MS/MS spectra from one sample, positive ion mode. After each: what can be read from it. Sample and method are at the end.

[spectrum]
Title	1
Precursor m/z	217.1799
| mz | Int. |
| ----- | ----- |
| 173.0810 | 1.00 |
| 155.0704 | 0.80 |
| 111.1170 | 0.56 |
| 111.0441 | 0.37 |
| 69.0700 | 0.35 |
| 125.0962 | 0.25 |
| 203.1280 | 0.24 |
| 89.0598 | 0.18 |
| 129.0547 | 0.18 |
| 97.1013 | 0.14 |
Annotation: Likely formula C12H24O3 ([M+H]+, ion C12H25O3+). Retention time: 1138 s.

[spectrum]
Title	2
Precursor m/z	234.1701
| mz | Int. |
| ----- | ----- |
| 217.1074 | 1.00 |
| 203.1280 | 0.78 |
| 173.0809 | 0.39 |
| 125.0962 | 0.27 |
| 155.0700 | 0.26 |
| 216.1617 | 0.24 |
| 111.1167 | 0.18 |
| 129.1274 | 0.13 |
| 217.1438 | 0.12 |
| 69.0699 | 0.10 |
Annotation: Likely formula C11H20O4 ([M+NH4]+, ion C11H24NO4+). Retention time: 1139 s.

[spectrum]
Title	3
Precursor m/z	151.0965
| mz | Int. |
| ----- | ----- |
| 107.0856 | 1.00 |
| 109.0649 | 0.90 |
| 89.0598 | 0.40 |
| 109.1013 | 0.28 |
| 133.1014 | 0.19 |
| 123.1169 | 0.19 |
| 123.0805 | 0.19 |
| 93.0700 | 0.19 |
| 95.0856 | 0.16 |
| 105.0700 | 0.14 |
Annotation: Likely formula C6H14O4 ([M+H]+, ion C6H15O4+). Much of the strong signal is not assigned to this ion. Retention time: 1141 s.

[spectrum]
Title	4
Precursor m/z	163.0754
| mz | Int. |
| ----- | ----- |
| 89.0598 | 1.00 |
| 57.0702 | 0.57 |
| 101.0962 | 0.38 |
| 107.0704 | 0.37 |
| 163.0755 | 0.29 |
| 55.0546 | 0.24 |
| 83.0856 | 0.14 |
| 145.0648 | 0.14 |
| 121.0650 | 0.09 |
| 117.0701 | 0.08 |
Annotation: Ion formula C10H11O2+; adduct and structure open. Retention time: 1141 s.

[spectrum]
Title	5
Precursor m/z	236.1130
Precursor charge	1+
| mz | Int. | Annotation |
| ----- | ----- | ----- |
| 159.0653 | 1.00 | C7H11O4+ (C2H7NO2 lost) |
| 219.0476 | 0.24 |  |
| 101.0599 | 0.07 | C5H9O2+ |
| 141.0005 | 0.03 |  |
| 158.8956 | 0.03 |  |
| 221.7753 | 0.03 |  |
| 117.0548 | 0.03 |  |
| 179.0670 | 0.03 |  |
Annotation: Likely triacetin, CC(=O)OCC(COC(C)=O)OC(C)=O (C9H14O6, [M+NH4]+). Confidence 0.80. Retention time: 1143 s.
Structure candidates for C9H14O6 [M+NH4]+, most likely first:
- triacetin, CC(=O)OCC(COC(C)=O)OC(C)=O (80%)
- 1,1-diacetyloxypropan-2-yl acetate, CC(=O)OC(C)C(OC(C)=O)OC(C)=O (8%)
- other (12%)

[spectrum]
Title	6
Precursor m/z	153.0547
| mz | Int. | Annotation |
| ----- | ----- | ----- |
| 111.0441 | 1.00 | C6H7O2+ (C2H2O lost) |
| 125.0598 | 0.87 | C7H9O2+ (CO lost) |
| 153.0547 | 0.82 | C8H9O3+ (precursor) |
| 135.1169 | 0.44 |  |
| 107.0856 | 0.39 |  |
| 109.1012 | 0.37 |  |
| 97.0649 | 0.32 | C6H9O+ (C2O2 lost) |
| 93.0699 | 0.29 |  |
| 135.0805 | 0.21 |  |
| 95.0856 | 0.20 |  |
Annotation: Likely formula C8H8O3 ([M+H]+, ion C8H9O3+). Confidence 0.75. Retention time: 1143 s.

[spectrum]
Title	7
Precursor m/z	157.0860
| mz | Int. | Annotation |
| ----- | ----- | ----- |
| 139.1119 | 1.00 |  |
| 69.0700 | 1.00 | C5H9+ (C3H4O3 lost) |
| 97.1013 | 0.67 |  |
| 121.1012 | 0.60 |  |
| 139.0755 | 0.58 | C8H11O2+ (H2O lost) |
| 97.0649 | 0.48 | C6H9O+ (C2H4O2 lost) |
| 111.1169 | 0.48 |  |
| 111.0805 | 0.45 | C7H11O+ (CH2O2 lost) |
| 93.0700 | 0.43 | C7H9+ (CH2O2 + H2O lost) |
| 81.0700 | 0.34 | C6H9+ (C2H4O3 lost) |
Annotation: Likely formula C8H12O3 ([M+H]+, ion C8H13O3+). Confidence 0.76. Retention time: 1143 s.

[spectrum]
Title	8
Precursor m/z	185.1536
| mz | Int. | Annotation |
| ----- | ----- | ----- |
| 167.1068 | 1.00 |  |
| 107.0856 | 0.86 | C8H11+ (C3H10O2 lost) |
| 121.1013 | 0.85 | C9H13+ (C2H8O2 lost) |
| 69.0700 | 0.81 | C5H9+ |
| 83.0856 | 0.74 | C6H11+ |
| 139.1119 | 0.70 | C9H15O+ (C2H6O lost) |
| 149.1326 | 0.60 | C11H17+ (2 H2O lost) |
| 167.1433 | 0.57 | C11H19O+ (H2O lost) |
| 97.1012 | 0.51 | C7H13+ (C4H8O2 lost) |
| 185.1536 | 0.50 | C11H21O2+ (precursor) |
Annotation: Ion formula C11H21O2+; adduct and structure open. Confidence 1.00. Retention time: 1144 s.

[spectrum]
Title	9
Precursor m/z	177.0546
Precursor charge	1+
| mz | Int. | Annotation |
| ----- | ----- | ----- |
| 149.0235 | 1.00 | C8H5O3+ (C2H4 lost) |
| 159.0806 | 0.10 |  |
| 101.0598 | 0.09 |  |
| 131.0855 | 0.05 |  |
| 159.1171 | 0.05 |  |
| 177.0544 | 0.04 | C10H9O3+ (precursor) |
| 115.0753 | 0.04 |  |
| 59.0494 | 0.03 |  |
| 167.0341 | 0.03 |  |
Annotation: Tentatively Monoethyl phthalate, CCOC(=O)c1ccccc1C(=O)O or a related isomer (C10H10O4, [M+H-H2O]+). Confidence 0.61. Retention time: 1147 s.
Structure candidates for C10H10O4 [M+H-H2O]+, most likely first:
- Monoethyl phthalate, CCOC(=O)c1ccccc1C(=O)O (27%)
- other (73%)

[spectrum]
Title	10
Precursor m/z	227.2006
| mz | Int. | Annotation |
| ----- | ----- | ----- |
| 191.1795 | 1.00 | C14H23+ (2 H2O lost) |
| 95.0857 | 0.94 | C7H11+ |
| 151.1481 | 0.91 | C11H19+ (C3H8O2 lost) |
| 149.1328 | 0.89 | C11H17+ (C3H10O2 lost) |
| 109.1014 | 0.84 | C8H13+ |
| 135.1168 | 0.74 |  |
| 83.0855 | 0.73 | C6H11+ |
| 121.1011 | 0.70 | C9H13+ |
| 153.0909 | 0.64 |  |
| 139.0755 | 0.59 |  |
Annotation: Tentatively delta-Tetradecalactone, CCCCCCCCCC1CCCC(=O)O1 or a related isomer (C14H26O2, [M+H]+). Confidence 0.51. Retention time: 1148 s.
Structure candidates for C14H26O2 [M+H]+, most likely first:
- delta-Tetradecalactone, CCCCCCCCCC1CCCC(=O)O1 (30%)
- [(E)-undec-2-enyl] propanoate, CCCCCCCCC=CCOC(=O)CC (5%)
- other (65%)

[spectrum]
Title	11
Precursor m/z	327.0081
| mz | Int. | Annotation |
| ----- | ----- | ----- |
| 98.9842 | 1.00 |  |
| 174.9922 | 0.36 |  |
| 123.0806 | 0.16 | C8H11O+ |
| 271.1441 | 0.09 |  |
| 149.0707 | 0.09 |  |
| 304.1710 | 0.09 |  |
| 116.9945 | 0.09 |  |
| 104.0262 | 0.08 |  |
| 250.9996 | 0.07 |  |
| 209.1239 | 0.06 |  |
Annotation: Likely formula C9H18Cl3O4P ([M+H]+, ion C9H19Cl3O4P+). Likely class: Organic phosphoric acids and derivatives. Confidence 0.76. Retention time: 1149 s.
Structure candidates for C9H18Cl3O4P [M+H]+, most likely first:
- Tris(1-chloro-2-propyl)phosphate, CC(CCl)OP(=O)(OC(C)CCl)OC(C)CCl (38%)
- Tris(2-chloropropyl) phosphate, CC(Cl)COP(=O)(OCC(C)Cl)OCC(C)Cl (18%)
- other (44%)

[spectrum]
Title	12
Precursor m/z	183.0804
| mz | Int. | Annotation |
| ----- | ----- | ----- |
| 105.0336 | 1.00 | C7H5O+ (C6H6 lost) |
| 183.0806 | 0.54 | C13H11O+ (precursor) |
| 95.0855 | 0.11 |  |
| 123.1169 | 0.10 |  |
| 131.9744 | 0.10 |  |
| 123.0804 | 0.09 |  |
| 109.1013 | 0.08 |  |
| 98.9843 | 0.08 |  |
| 165.1275 | 0.07 |  |
| 137.1326 | 0.07 |  |
Annotation: Tentatively Benzophenone, O=C(c1ccccc1)c1ccccc1 (C13H10O, [M+H]+). Confidence 0.68. Retention time: 1150 s.
Structure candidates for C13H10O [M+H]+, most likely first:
- Benzophenone, O=C(c1ccccc1)c1ccccc1 (68%)
- other (32%)

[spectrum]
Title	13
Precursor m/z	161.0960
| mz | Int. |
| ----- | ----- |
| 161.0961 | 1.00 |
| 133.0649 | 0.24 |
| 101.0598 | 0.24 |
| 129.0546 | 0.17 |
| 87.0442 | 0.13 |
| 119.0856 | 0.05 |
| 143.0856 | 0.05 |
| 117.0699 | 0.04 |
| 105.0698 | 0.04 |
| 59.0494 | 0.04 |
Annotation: Ion formula C11H13O+; adduct and structure open. Retention time: 1151 s.

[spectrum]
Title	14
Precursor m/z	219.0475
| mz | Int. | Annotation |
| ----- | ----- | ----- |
| 219.0476 | 1.00 | C12H11O2S+ (precursor) |
| 141.0006 | 0.68 | C6H5O2S+ (*S(=O)(=O)c1ccccc1) |
| 95.0492 | 0.40 | C6H7O+ |
| 105.0447 | 0.20 |  |
| 101.0597 | 0.18 |  |
| 201.1637 | 0.07 |  |
| 57.0701 | 0.05 |  |
| 53.0389 | 0.05 | C4H5+ |
| 201.1274 | 0.04 |  |
| 91.0700 | 0.04 |  |
Annotation: Likely Diphenylsulfone, O=S(=O)(c1ccccc1)c1ccccc1 (C12H10O2S, [M+H]+). Confidence 0.86. Retention time: 1154 s.
Structure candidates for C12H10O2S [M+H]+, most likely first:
- Diphenylsulfone, O=S(=O)(c1ccccc1)c1ccccc1 (86%)
- other (14%)

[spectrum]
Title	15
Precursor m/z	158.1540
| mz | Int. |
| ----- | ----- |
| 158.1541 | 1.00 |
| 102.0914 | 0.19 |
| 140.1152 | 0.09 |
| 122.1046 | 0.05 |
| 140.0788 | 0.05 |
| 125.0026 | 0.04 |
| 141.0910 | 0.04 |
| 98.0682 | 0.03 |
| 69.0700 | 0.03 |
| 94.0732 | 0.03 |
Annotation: Likely formula C9H19NO ([M+H]+, ion C9H20NO+). Retention time: 1154 s.

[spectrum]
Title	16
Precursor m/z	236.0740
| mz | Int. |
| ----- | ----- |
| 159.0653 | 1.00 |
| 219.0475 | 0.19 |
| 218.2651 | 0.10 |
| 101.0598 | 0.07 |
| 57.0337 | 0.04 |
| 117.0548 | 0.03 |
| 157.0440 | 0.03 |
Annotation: Ion formula C12H14NO2S+; adduct and structure open. This ion alone may not settle the call. Much of the strong signal is not assigned to this ion. Retention time: 1154 s.

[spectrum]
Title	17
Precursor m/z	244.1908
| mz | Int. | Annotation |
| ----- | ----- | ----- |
| 227.2007 | 1.00 |  |
| 209.1538 | 0.75 | C13H21O2+ (H2O + NH3 lost) |
| 191.1796 | 0.73 |  |
| 135.1168 | 0.70 | C10H15+ |
| 149.1325 | 0.53 | C11H17+ (C2H9NO3 lost) |
| 151.1484 | 0.48 | C11H19+ (C2H7NO3 lost) |
| 153.1275 | 0.45 | C10H17O+ (C3H9NO2 lost) |
| 227.1641 | 0.36 | C13H23O3+ (NH3 lost) |
| 177.1277 | 0.31 | C12H17O+ (CH9NO2 lost) |
| 95.0858 | 0.20 | C7H11+ |
Annotation: Likely formula C13H22O3 ([M+NH4]+, ion C13H26NO3+). Confidence 0.82. Retention time: 1154 s.

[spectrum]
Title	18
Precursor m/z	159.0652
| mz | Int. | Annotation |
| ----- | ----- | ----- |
| 159.0653 | 1.00 | C7H11O4+ (precursor) |
| 95.0856 | 0.86 |  |
| 57.0338 | 0.53 | C3H5O+ |
| 141.0912 | 0.45 |  |
| 81.0700 | 0.35 | C6H9+ (CH2O4 lost) |
| 113.0960 | 0.29 |  |
| 89.0597 | 0.29 | C4H9O2+ (C3H2O2 lost) |
| 117.0547 | 0.25 | C5H9O3+ (C2H2O lost) |
| 123.0807 | 0.23 |  |
| 99.0805 | 0.21 |  |
Annotation: Likely formula C7H10O4 ([M+H]+, ion C7H11O4+). Confidence 0.83. Retention time: 1157 s.

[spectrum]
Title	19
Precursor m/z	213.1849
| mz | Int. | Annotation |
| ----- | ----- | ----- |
| 69.0700 | 1.00 | C5H9+ |
| 97.1014 | 0.95 | C7H13+ |
| 83.0857 | 0.87 | C6H11+ |
| 195.1382 | 0.85 |  |
| 121.1013 | 0.82 |  |
| 213.1852 | 0.81 | C13H25O2+ (precursor) |
| 177.1642 | 0.75 | C13H21+ (2 H2O lost) |
| 135.1170 | 0.71 | C10H15+ (C3H10O2 lost) |
| 195.1750 | 0.61 | C13H23O+ (H2O lost) |
| 95.0856 | 0.52 | C7H11+ |
Annotation: Likely formula C13H24O2 ([M+H]+, ion C13H25O2+). Confidence 0.81. Retention time: 1157 s.

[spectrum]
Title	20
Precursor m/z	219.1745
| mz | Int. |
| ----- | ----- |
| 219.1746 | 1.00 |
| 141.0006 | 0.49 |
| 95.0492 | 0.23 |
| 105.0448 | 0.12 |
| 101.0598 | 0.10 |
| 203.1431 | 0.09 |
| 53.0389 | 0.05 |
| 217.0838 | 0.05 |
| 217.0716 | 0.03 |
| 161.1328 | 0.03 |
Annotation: Best ion formula, uncertain: C15H23O+. Retention time: 1158 s.

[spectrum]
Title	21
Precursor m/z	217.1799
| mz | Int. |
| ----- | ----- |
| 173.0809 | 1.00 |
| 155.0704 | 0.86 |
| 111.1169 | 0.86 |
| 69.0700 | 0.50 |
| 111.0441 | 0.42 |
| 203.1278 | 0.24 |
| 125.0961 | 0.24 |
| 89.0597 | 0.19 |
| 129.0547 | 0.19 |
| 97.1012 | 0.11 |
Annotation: Likely formula C12H24O3 ([M+H]+, ion C12H25O3+). Retention time: 1159 s.

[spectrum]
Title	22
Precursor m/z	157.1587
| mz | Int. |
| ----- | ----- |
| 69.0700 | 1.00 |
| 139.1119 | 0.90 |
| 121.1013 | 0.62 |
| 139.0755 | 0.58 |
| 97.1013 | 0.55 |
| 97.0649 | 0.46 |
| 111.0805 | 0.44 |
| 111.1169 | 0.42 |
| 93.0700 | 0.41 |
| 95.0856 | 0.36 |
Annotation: Likely formula C10H20O ([M+H]+, ion C10H21O+). Retention time: 1160 s.

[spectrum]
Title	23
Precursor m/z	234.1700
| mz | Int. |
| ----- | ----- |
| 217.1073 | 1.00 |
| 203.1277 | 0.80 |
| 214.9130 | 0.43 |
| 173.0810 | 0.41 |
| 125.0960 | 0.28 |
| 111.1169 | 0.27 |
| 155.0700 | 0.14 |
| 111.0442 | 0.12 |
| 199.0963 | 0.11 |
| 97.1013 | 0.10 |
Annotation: Ion formula C11H24NO4+; adduct and structure open. A better scan would help confirm this. Much of the strong signal is not assigned to this ion. Retention time: 1160 s.

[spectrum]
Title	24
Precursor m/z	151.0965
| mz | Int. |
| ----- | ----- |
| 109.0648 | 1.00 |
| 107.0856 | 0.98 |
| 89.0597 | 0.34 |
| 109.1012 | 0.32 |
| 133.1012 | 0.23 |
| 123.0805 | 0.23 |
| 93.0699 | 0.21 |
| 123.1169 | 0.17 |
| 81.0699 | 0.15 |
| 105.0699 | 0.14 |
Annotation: Likely formula C6H14O4 ([M+H]+, ion C6H15O4+). Much of the strong signal is not assigned to this ion. Retention time: 1162 s.

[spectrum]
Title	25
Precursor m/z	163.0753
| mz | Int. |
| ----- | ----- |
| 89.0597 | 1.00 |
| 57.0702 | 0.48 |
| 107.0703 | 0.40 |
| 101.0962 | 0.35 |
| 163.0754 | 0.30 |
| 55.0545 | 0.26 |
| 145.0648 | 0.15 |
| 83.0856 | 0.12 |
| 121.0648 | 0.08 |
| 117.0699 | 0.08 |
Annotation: Ion formula C10H11O2+; adduct and structure open. Retention time: 1163 s.

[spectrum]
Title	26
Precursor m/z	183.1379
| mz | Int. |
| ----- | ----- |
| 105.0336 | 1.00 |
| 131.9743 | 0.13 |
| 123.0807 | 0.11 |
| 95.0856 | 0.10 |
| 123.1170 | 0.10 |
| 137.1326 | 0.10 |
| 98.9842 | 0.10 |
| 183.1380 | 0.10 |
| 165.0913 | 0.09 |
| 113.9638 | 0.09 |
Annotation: Likely formula C11H18O2 ([M+H]+, ion C11H19O2+). Much of the strong signal is not assigned to this ion. Retention time: 1163 s.

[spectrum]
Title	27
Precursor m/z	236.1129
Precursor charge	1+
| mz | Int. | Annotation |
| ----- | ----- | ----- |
| 159.0654 | 1.00 | C7H11O4+ (C2H7NO2 lost) |
| 219.0477 | 0.27 |  |
| 57.0337 | 0.05 | C3H5O+ |
| 101.0598 | 0.05 | C5H9O2+ |
| 141.0006 | 0.05 |  |
| 161.0485 | 0.04 |  |
| 104.0095 | 0.04 |  |
| 218.1240 | 0.03 |  |
| 141.0516 | 0.03 |  |
Annotation: Likely triacetin, CC(=O)OCC(COC(C)=O)OC(C)=O (C9H14O6, [M+NH4]+). Confidence 0.80. Retention time: 1164 s.
Structure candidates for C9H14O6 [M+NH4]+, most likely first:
- triacetin, CC(=O)OCC(COC(C)=O)OC(C)=O (80%)
- 1,1-diacetyloxypropan-2-yl acetate, CC(=O)OC(C)C(OC(C)=O)OC(C)=O (8%)
- other (12%)

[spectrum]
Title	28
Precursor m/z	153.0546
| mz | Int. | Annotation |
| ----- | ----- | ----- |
| 111.0441 | 1.00 | C6H7O2+ (C2H2O lost) |
| 125.0598 | 0.86 | C7H9O2+ (CO lost) |
| 153.0547 | 0.77 | C8H9O3+ (precursor) |
| 135.1169 | 0.41 |  |
| 107.0856 | 0.39 |  |
| 109.1012 | 0.37 |  |
| 97.0649 | 0.31 | C6H9O+ (C2O2 lost) |
| 93.0700 | 0.28 |  |
| 121.0285 | 0.21 | C7H5O2+ (CH4O lost) |
| 95.0856 | 0.21 |  |
Annotation: Likely formula C8H8O3 ([M+H]+, ion C8H9O3+). Confidence 0.75. Retention time: 1164 s.

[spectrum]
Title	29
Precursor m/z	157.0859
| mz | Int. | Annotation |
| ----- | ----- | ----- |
| 69.0700 | 1.00 | C5H9+ (C3H4O3 lost) |
| 139.1119 | 0.84 |  |
| 97.1013 | 0.52 |  |
| 121.1013 | 0.52 |  |
| 139.0755 | 0.50 | C8H11O2+ (H2O lost) |
| 97.0649 | 0.45 | C6H9O+ (C2H4O2 lost) |
| 111.0805 | 0.43 | C7H11O+ (CH2O2 lost) |
| 111.1169 | 0.41 |  |
| 93.0700 | 0.37 | C7H9+ (CH2O2 + H2O lost) |
| 81.0700 | 0.32 | C6H9+ (C2H4O3 lost) |
Annotation: Likely formula C8H12O3 ([M+H]+, ion C8H13O3+). Confidence 0.76. Retention time: 1164 s.

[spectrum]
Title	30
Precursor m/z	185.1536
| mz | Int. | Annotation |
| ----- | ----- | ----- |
| 167.1067 | 1.00 |  |
| 83.0856 | 0.85 | C6H11+ |
| 121.1012 | 0.81 | C9H13+ (C2H8O2 lost) |
| 69.0700 | 0.74 | C5H9+ |
| 107.0856 | 0.73 | C8H11+ (C3H10O2 lost) |
| 139.1119 | 0.73 | C9H15O+ (C2H6O lost) |
| 149.1327 | 0.69 | C11H17+ (2 H2O lost) |
| 167.1432 | 0.62 | C11H19O+ (H2O lost) |
| 185.1537 | 0.53 | C11H21O2+ (precursor) |
| 97.1013 | 0.52 | C7H13+ (C4H8O2 lost) |
Annotation: Ion formula C11H21O2+; adduct and structure open. Confidence 1.00. Retention time: 1165 s.

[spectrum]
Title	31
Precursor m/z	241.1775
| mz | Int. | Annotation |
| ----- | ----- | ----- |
| 81.0312 | 1.00 | C3H6NaO+ |
| 153.0887 | 0.27 | C7H14NaO2+ (C5H12O lost) |
| 69.0700 | 0.15 | C5H9+ |
| 181.0471 | 0.13 |  |
| 110.0702 | 0.11 |  |
| 183.1362 | 0.10 | C9H20NaO2+ (C3H6O lost) |
| 139.0731 | 0.10 | C6H12NaO2+ |
| 159.0657 | 0.08 |  |
| 121.1014 | 0.08 | C9H13+ |
| 83.0855 | 0.08 | C6H11+ |
Annotation: Likely formula C12H26O3 ([M+Na]+, ion C12H26NaO3+). This ion alone may not settle the call. Confidence 0.88. Retention time: 1166 s.

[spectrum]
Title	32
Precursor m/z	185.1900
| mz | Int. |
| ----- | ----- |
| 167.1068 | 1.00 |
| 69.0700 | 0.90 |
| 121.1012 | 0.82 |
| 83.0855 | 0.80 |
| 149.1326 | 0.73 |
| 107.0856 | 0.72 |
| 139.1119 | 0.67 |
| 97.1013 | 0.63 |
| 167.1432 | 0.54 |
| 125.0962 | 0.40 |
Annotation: Likely formula C12H24O ([M+H]+, ion C12H25O+). Retention time: 1167 s.

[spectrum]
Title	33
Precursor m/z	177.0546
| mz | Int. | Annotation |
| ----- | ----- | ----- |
| 149.0235 | 1.00 | C8H5O3+ (C2H4 lost) |
| 101.0597 | 0.11 |  |
| 159.0805 | 0.11 |  |
| 131.0857 | 0.08 |  |
| 121.1014 | 0.03 |  |
| 177.0549 | 0.03 | C10H9O3+ (precursor) |
Annotation: Tentatively Monoethyl phthalate, CCOC(=O)c1ccccc1C(=O)O or a related isomer (C10H10O4, [M+H-H2O]+). Confidence 0.61. Retention time: 1168 s.
Structure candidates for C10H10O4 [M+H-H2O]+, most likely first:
- Monoethyl phthalate, CCOC(=O)c1ccccc1C(=O)O (27%)
- other (73%)

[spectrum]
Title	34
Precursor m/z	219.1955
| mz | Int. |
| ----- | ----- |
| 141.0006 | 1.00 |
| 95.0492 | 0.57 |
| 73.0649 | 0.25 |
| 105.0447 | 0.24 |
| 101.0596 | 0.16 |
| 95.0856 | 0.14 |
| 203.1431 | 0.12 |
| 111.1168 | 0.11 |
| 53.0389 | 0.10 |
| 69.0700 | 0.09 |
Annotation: Best ion formula, uncertain: C12H27O3+. Retention time: 1168 s.

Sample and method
MS platform: Q Exactive HF
Run type: blank
Method: positive mode LC-MS/MS, Q Exactive HF
Dataset: DOM Interlab-LCMS 2021 - Lab24
